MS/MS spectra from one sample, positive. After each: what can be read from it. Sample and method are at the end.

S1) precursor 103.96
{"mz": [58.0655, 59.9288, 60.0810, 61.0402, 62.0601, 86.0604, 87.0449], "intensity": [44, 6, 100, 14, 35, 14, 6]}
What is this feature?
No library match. No confident formula. Eluted at 7.0 min.

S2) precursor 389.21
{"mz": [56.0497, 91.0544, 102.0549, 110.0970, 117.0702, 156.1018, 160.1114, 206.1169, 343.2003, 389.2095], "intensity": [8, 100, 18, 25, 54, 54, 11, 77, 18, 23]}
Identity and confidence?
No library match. No confident formula. Fragments with one fitting formula: 156.1018 C8H14NO2+, 117.0702 C9H9+, 110.0970 C7H12N+, 102.0549 C4H8NO2+, 91.0544 C7H7+, 56.0497 C3H6N+. Possible markers: 91.0544 (benzyl or tropylium). Eluted at 7.0 min.

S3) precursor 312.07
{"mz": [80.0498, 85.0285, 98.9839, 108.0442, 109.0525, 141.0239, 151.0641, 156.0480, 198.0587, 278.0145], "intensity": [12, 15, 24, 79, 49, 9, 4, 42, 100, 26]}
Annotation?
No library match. No confident formula. Fragments with one fitting formula: 108.0442 C6H6NO+, 85.0285 C4H5O2+, 80.0498 C5H6N+. Eluted at 7.0 min.

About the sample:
Source: Homo sapiens
Acquired on: Q Exactive
Study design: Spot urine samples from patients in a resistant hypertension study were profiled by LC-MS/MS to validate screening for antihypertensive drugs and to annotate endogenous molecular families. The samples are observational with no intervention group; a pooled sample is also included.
Clinical group: resistant hypertension patients
Material: urine
Extract: chloroform/methanol/water (1:3:1)
Smoking: ExSmoker
Method: pHILIC, Q Exactive, positive mode MS/MS
Dataset: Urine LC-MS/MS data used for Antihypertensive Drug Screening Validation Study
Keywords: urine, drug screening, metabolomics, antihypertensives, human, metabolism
